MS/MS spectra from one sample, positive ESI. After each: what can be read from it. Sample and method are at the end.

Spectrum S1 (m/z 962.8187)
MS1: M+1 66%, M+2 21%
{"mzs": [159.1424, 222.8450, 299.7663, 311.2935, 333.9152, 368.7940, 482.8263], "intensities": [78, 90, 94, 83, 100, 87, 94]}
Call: Ion formula probably C62H108NO6+. Much of the strong signal is not assigned to this ion. RT 15.4 min. CE 40.

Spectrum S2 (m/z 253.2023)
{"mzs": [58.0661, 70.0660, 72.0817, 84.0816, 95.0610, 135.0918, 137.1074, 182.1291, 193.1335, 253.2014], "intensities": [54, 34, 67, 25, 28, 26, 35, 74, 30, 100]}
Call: Fragments with one fitting formula: 137.1074 C8H13N2+, 95.0610 C5H7N2+, 84.0816 C5H10N+, 72.0817 C4H10N+, 70.0660 C4H8N+, 58.0661 C3H8N+. Possible markers: 84.0816 (lysine or pipecolate immonium), 70.0660 (proline immonium). Tentative formulas, best first: C13H25N4O+, score 0.37. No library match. The spectrum may be mixed. RT 15.4 min. CE 40.

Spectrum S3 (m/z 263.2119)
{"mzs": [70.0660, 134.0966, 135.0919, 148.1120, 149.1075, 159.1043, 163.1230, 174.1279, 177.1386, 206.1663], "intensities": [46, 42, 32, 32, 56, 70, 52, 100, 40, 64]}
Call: Fragments with one fitting formula: 174.1279 C12H16N+, 149.1075 C9H13N2+, 70.0660 C4H8N+. Possible markers: 70.0660 (proline immonium). No confident formula. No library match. The spectrum may be mixed. RT 15.4 min. CE 40.

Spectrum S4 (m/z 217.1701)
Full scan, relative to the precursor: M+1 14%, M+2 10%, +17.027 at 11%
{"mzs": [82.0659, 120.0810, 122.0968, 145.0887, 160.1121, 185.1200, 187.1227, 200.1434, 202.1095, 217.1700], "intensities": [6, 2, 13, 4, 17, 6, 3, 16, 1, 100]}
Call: C14H21N2+; most likely C14H20N2 as [M+H]+. No structure assigned. RT 15.6 min. CE 40.
Peak assignments: m/z 82.0659 C5H8N+ (C9H13N lost); m/z 145.0887 C10H11N+•; m/z 160.1121 C11H14N+ (C3H7N lost); m/z 185.1200 C13H15N+•; m/z 217.1700 C14H21N2+ (precursor)

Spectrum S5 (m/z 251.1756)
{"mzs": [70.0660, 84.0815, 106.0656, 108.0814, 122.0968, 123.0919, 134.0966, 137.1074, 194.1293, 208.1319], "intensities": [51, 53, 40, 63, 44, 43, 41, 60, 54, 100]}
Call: Ion formula probably C14H23N2O2+. This spectrum alone may not be enough to confirm it. The spectrum may be mixed. RT 15.4 min. CE 40.
Peak assignments: m/z 70.0660 C4H8N+ (C10H15NO2 lost); m/z 84.0815 C5H10N+ (C9H13NO2 lost); m/z 106.0656 C7H8N+ (C7H15NO2 lost); m/z 108.0814 C7H10N+ (C7H13NO2 lost); m/z 123.0919 C7H11N2+ (C7H12O2 lost); m/z 137.1074 C8H13N2+ (C6H10O2 lost)

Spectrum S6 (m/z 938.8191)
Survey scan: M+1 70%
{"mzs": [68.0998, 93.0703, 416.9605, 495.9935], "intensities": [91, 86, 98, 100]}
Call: Ion formula probably C60H108NO6+. Much of the strong signal is not assigned to this ion. RT 15.4 min. CE 40.

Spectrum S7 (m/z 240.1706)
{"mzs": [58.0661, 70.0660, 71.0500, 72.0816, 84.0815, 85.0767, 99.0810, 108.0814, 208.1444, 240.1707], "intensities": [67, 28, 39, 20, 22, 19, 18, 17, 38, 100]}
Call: Ion formula probably C12H22N3O2+. This ion alone may not settle the call. The spectrum may be mixed. RT 15.5 min. CE 40.
Peak assignments: m/z 58.0661 C3H8N+ (C9H14N2O2 lost); m/z 70.0660 C4H8N+ (C8H14N2O2 lost); m/z 71.0500 C4H7O+ (C8H15N3O lost); m/z 72.0816 C4H10N+ (C8H12N2O2 lost); m/z 84.0815 C5H10N+ (C7H12N2O2 lost); m/z 85.0767 C4H9N2+ (C8H13NO2 lost); m/z 99.0810 C6H11O+ (C6H11N3O lost); m/z 108.0814 C7H10N+ (C5H12N2O2 lost); m/z 240.1707 C12H22N3O2+ (precursor)

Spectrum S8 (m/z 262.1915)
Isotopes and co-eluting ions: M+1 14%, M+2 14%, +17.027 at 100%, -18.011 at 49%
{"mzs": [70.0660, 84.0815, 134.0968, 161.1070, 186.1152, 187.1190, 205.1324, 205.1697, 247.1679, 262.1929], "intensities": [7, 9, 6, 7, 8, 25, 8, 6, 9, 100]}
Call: Fragments with one fitting formula: 84.0815 C5H10N+, 70.0660 C4H8N+. Possible markers: 84.0815 (lysine or pipecolate immonium), 70.0660 (proline immonium). No confident formula. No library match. RT 15.3 min. CE 40.

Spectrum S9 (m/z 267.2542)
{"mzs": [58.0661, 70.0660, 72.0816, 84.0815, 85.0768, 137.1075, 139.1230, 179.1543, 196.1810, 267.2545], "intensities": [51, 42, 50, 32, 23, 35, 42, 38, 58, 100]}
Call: Fragments with one fitting formula: 139.1230 C8H15N2+, 137.1075 C8H13N2+, 85.0768 C4H9N2+, 84.0815 C5H10N+, 72.0816 C4H10N+, 70.0660 C4H8N+, 58.0661 C3H8N+. Possible markers: 84.0815 (lysine or pipecolate immonium), 70.0660 (proline immonium). No confident formula. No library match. The spectrum may be mixed. RT 15.4 min. CE 40.

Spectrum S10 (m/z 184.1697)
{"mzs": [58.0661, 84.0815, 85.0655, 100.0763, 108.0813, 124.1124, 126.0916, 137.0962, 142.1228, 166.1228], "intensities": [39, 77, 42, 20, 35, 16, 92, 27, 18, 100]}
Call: Ion formula probably C11H22NO+. This spectrum alone may not be enough to confirm it. The spectrum may be mixed. RT 15.3 min. CE 40.
Peak assignments: m/z 58.0661 C3H8N+ (C8H14O lost); m/z 84.0815 C5H10N+ (C6H12O lost); m/z 85.0655 C5H9O+ (C6H13N lost); m/z 100.0763 C5H10NO+ (C6H12 lost); m/z 124.1124 C8H14N+ (C3H8O lost); m/z 126.0916 C7H12NO+ (C4H10 lost); m/z 142.1228 C8H16NO+ (C3H6 lost)

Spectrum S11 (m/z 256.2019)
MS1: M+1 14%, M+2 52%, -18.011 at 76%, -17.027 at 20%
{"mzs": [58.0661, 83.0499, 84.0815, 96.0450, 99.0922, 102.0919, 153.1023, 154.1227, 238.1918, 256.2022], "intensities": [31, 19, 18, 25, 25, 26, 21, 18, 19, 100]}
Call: Precursor loses H2O to 238.1918. Tentative formulas, best first: C13H26N3O2+, score 0.88. If right, neutral C13H25N3O2, [M+H]+. If C13H26N3O2+: main product ions: 238.1918 C13H24N3O+, 154.1227 C9H16NO+, 153.1023 C8H13N2O+, 102.0919 C5H12NO+, 99.0922 C5H11N2+, 96.0450 C5H6NO+, 84.0815 C5H10N+, 83.0499 C5H7O+, 58.0661 C3H8N+. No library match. RT 15.5 min. CE 40.

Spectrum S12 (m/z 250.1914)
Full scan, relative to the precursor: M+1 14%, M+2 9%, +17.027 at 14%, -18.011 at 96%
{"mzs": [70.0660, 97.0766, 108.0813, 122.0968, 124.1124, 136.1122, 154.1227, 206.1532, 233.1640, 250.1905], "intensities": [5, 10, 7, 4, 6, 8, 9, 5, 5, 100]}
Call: Fragments with one fitting formula: 136.1122 C9H14N+, 124.1124 C8H14N+, 108.0813 C7H10N+, 97.0766 C5H9N2+, 70.0660 C4H8N+. Possible markers: 70.0660 (proline immonium). No confident formula. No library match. RT 15.6 min. CE 40.

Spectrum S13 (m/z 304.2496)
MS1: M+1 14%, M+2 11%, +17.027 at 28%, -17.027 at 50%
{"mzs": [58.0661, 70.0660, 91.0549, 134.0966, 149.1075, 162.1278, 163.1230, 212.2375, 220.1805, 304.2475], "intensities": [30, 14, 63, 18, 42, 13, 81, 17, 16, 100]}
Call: Fragments with one fitting formula: 149.1075 C9H13N2+, 91.0549 C7H7+, 70.0660 C4H8N+, 58.0661 C3H8N+. Possible markers: 91.0549 (benzyl or tropylium), 70.0660 (proline immonium). No confident formula. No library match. RT 15.4 min. CE 40.

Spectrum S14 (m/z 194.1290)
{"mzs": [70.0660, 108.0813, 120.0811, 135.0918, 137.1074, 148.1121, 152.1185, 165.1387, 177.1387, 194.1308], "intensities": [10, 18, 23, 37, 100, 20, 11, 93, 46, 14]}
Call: Ion formula probably C10H16N3O+. The spectrum may be mixed. RT 15.5 min. CE 40.
Chance of each structure for C10H15N3O [M+H]+: Sabcomeline, CON=C(C#N)C1CN2CCC1CC2 0.26; something else 0.74
Peak assignments: m/z 70.0660 C4H8N+ (C6H8N2O lost); m/z 108.0813 C7H10N+ (C3H6N2O lost); m/z 137.1074 C8H13N2+ (C2H3NO lost); m/z 152.1185 C8H14N3+ (C2H2O lost); m/z 194.1308 C10H16N3O+ (precursor)

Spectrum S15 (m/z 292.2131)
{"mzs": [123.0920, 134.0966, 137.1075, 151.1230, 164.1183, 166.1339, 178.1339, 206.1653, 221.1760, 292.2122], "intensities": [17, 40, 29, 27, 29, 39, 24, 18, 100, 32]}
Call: Fragments with one fitting formula: 137.1075 C8H13N2+, 123.0920 C7H11N2+. No confident formula. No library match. The spectrum may be mixed. RT 15.3 min. CE 40.

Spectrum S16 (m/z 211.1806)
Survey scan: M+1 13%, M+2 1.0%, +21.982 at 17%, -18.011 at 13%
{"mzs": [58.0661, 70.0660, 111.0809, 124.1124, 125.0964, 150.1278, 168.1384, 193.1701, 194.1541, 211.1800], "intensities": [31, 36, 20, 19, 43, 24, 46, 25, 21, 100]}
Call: Precursor loses NH3 to 194.1541, H2O to 193.1701. Fragments with one fitting formula: 150.1278 C10H16N+, 124.1124 C8H14N+, 111.0809 C7H11O+, 70.0660 C4H8N+, 58.0661 C3H8N+. Possible markers: 70.0660 (proline immonium). No confident formula. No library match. RT 15.5 min. CE 40.

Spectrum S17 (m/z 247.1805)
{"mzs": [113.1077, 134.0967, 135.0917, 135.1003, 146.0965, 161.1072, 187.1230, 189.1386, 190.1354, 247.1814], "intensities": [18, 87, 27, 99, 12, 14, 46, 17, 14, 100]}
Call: Ion formula probably C15H23N2O+. This ion alone may not settle the call. The spectrum may be mixed. RT 15.3 min. CE 40.
Peak assignments: m/z 113.1077 C6H13N2+ (C9H10O lost); m/z 146.0965 C10H12N+ (C5H11NO lost); m/z 187.1230 C12H15N2+ (C3H8O lost); m/z 190.1354 C13H18O+•; m/z 247.1814 C15H23N2O+ (precursor)

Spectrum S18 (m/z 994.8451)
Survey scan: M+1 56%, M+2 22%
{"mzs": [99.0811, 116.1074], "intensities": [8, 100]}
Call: Ion formula probably C63H112NO7+. This ion alone may not settle the call. RT 15.4 min. CE 40.
Peak assignments: m/z 99.0811 C6H11O+; m/z 116.1074 C6H14NO+

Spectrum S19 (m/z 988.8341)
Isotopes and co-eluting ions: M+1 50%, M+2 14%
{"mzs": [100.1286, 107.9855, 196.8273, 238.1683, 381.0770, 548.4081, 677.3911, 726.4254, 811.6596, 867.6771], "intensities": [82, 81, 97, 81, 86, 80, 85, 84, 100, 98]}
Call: Ion formula probably C64H110NO6+. A better scan would help confirm this. Much of the strong signal is not assigned to this ion. RT 15.5 min. CE 40.

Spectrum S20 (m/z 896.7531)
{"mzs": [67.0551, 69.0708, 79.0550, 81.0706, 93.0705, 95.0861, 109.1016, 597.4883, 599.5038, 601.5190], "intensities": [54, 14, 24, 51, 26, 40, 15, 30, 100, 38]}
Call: Fragments with one fitting formula: 109.1016 C8H13+, 95.0861 C7H11+, 93.0705 C7H9+, 81.0706 C6H9+, 79.0550 C6H7+, 69.0708 C5H9+, 67.0551 C5H7+. No confident formula. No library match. The spectrum may be mixed. RT 15.4 min. CE 40.

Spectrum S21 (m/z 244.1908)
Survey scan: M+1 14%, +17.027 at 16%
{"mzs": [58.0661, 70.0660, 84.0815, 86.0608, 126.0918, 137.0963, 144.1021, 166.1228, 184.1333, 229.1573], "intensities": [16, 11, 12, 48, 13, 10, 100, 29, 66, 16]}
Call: Fragments with one fitting formula: 126.0918 C7H12NO+, 86.0608 C4H8NO+, 84.0815 C5H10N+, 70.0660 C4H8N+, 58.0661 C3H8N+. No confident formula. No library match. RT 15.4 min. CE 40.

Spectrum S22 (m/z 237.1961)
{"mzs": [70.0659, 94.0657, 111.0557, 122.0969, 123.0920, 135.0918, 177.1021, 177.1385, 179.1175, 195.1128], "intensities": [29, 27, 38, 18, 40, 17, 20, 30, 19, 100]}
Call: Ion formula probably C14H25N2O+. This ion alone may not settle the call. The spectrum may be mixed. RT 15.5 min. CE 40.
Peak assignments: m/z 70.0659 C4H8N+ (C10H17NO lost); m/z 94.0657 C6H8N+ (C8H17NO lost); m/z 111.0557 C5H7N2O+ (C9H18 lost); m/z 123.0920 C7H11N2+ (C7H14O lost)

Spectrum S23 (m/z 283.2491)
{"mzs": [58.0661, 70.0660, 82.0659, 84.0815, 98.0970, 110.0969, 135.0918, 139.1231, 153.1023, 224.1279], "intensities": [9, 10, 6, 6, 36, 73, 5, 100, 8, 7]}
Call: Fragments with one fitting formula: 139.1231 C8H15N2+, 110.0969 C7H12N+, 98.0970 C6H12N+, 84.0815 C5H10N+, 82.0659 C5H8N+, 70.0660 C4H8N+, 58.0661 C3H8N+. Tentative formulas, best first: C15H31N4O+, score 0.32. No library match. The spectrum may be mixed. RT 15.6 min. CE 40.

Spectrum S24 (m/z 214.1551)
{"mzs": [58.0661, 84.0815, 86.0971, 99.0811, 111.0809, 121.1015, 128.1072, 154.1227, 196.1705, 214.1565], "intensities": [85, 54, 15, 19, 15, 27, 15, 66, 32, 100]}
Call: Ion formula probably C10H20N3O2+. The spectrum may be mixed. RT 15.6 min. CE 40.
Peak assignments: m/z 58.0661 C3H8N+ (C7H12N2O2 lost); m/z 84.0815 C5H10N+ (C5H10N2O2 lost); m/z 86.0971 C5H12N+ (C5H8N2O2 lost); m/z 99.0811 C6H11O+ (C4H9N3O lost); m/z 111.0809 C7H11O+ (C3H9N3O lost); m/z 121.1015 C9H13+ (CH7N3O2 lost); m/z 128.1072 C7H14NO+ (C3H6N2O lost); m/z 154.1227 C9H16NO+ (CH4N2O lost); m/z 214.1565 C10H20N3O2+ (precursor)

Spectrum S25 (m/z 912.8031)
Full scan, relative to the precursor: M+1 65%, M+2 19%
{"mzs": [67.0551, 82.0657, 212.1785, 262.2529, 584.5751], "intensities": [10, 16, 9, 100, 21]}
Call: Ion formula probably C58H106NO6+. RT 15.4 min. CE 40.

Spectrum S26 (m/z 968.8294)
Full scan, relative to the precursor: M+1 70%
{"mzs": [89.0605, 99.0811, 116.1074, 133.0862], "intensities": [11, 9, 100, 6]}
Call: Fragments with one fitting formula: 116.1074 C6H14NO+, 99.0811 C6H11O+, 89.0605 C4H9O2+. No confident formula. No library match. RT 15.4 min. CE 40.

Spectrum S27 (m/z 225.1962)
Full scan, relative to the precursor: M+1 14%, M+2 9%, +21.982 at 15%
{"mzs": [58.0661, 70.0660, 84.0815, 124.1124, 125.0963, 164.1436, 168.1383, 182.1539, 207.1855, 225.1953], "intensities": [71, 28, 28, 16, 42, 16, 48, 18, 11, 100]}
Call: Precursor loses H2O to 207.1855. Fragments with one fitting formula: 164.1436 C11H18N+, 124.1124 C8H14N+, 84.0815 C5H10N+, 70.0660 C4H8N+, 58.0661 C3H8N+. Possible markers: 84.0815 (lysine or pipecolate immonium), 70.0660 (proline immonium). No confident formula. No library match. RT 15.5 min. CE 40.

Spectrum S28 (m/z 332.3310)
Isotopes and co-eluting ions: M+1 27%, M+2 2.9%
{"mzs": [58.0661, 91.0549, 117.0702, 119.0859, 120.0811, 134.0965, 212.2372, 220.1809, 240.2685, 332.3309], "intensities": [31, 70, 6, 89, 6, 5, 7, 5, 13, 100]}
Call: Tentative formulas, best first: C23H42N+, score 0.79. If C23H42N+: main product ions: 119.0859 C9H11+, 117.0702 C9H9+, 91.0549 C7H7+, 58.0661 C3H8N+. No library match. RT 15.3 min. CE 40.

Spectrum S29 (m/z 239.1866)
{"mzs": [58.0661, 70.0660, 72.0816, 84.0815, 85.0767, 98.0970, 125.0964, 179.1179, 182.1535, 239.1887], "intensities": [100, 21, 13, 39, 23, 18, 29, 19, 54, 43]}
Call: Fragments with one fitting formula: 98.0970 C6H12N+, 85.0767 C4H9N2+, 84.0815 C5H10N+, 72.0816 C4H10N+, 70.0660 C4H8N+, 58.0661 C3H8N+. Possible markers: 84.0815 (lysine or pipecolate immonium), 70.0660 (proline immonium). Tentative formulas, best first: C12H23N4O+, score 0.25. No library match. The spectrum may be mixed. RT 15.5 min. CE 40.

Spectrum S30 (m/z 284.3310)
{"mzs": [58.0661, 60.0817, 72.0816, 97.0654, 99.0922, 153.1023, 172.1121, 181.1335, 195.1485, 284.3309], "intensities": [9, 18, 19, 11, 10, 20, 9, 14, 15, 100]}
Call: Fragments with one fitting formula: 72.0816 C4H10N+, 60.0817 C3H10N+, 58.0661 C3H8N+. No confident formula. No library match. The spectrum may be mixed. RT 15.5 min. CE 40.

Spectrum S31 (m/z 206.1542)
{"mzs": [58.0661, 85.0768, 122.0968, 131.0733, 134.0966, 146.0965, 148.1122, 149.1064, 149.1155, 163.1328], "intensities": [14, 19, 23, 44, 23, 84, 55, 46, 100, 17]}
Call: C13H20NO+; most likely C13H19NO as [M+H]+. No structure assigned. The spectrum may be mixed. RT 15.4 min. CE 40.
Chance of each structure for C13H19NO [M+H]+: CC(=O)CC(C)NCCc1ccccc1 0.41; something else 0.59
Peak assignments: m/z 58.0661 C3H8N+ (C10H12O lost); m/z 131.0733 C9H9N+•; m/z 146.0965 C10H12N+ (C3H8O lost); m/z 148.1122 C10H14N+ (C3H6O lost)

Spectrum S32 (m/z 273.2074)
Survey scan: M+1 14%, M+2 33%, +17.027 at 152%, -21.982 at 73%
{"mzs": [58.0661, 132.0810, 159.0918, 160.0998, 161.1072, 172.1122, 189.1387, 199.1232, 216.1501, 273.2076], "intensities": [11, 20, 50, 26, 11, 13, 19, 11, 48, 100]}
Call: Fragments with one fitting formula: 159.0918 C10H11N2+, 132.0810 C9H10N+, 58.0661 C3H8N+. Possible markers: 159.0918 (tryptophan immonium). No confident formula. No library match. RT 15.5 min. CE 40.

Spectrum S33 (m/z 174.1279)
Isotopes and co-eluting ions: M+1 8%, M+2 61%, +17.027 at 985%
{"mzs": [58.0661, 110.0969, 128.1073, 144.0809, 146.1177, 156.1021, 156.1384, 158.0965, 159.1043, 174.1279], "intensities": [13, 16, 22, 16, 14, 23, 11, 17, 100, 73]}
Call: C12H16N+; most likely C12H15N as [M+H]+. No structure assigned. RT 15.3 min. CE 40.
Chance of each structure for C12H15N [M+H]+: 2,3,3,5-tetramethylindole, CC1=Nc2ccc(C)cc2C1(C)C 0.10; something else 0.90
Peak assignments: m/z 58.0661 C3H8N+ (C9H8 lost); m/z 110.0969 C7H12N+ (C5H4 lost); m/z 144.0809 C10H10N+ (C2H6 lost); m/z 158.0965 C11H12N+ (CH4 lost); m/z 159.1043 C11H13N+•; m/z 174.1279 C12H16N+ (precursor)

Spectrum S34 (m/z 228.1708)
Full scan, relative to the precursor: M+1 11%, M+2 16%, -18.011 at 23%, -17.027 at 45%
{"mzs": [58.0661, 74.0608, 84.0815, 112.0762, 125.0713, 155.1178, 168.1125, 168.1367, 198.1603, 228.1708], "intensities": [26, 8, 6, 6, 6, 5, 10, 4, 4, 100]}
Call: Ion formula probably C11H22N3O2+. This ion alone may not settle the call. RT 15.5 min. CE 40.
Peak assignments: m/z 58.0661 C3H8N+ (C8H14N2O2 lost); m/z 74.0608 C3H8NO+ (C8H14N2O lost); m/z 84.0815 C5H10N+ (C6H12N2O2 lost); m/z 112.0762 C6H10NO+ (C5H12N2O lost); m/z 125.0713 C6H9N2O+ (C5H13NO lost); m/z 155.1178 C8H15N2O+ (C3H7NO lost); m/z 198.1603 C10H20N3O+ (CH2O lost); m/z 228.1708 C11H22N3O2+ (precursor)

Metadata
Organism: Mus musculus
Acquired on: Thermo Q Exactive Plus Orbitrap
Sample: method: positive ion mode, reversed phase C18; material: heart; treatment: transverse aortic constriction; genotype: hepatocyte-specific Fgf21 knockout (Alb-Cre); time: 8 weeks post-surgery; sample source: Heart
Data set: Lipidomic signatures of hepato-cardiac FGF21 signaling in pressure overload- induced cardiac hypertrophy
